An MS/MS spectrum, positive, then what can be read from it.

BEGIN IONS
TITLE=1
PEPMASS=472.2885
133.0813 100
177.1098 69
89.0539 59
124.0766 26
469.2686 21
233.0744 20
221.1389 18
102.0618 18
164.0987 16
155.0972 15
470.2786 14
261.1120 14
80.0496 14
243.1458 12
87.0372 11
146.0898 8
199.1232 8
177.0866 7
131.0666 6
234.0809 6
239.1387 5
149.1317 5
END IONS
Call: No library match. No confident formula. By mass alone: 124.0766 C7H10NO+, 80.0496 C5H6N+. Observed at 174 s.

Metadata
Organism: Homo sapiens
Instrument: maXis
This injection: clinical group: healthy; material: skin
Project: DrugMetabolism
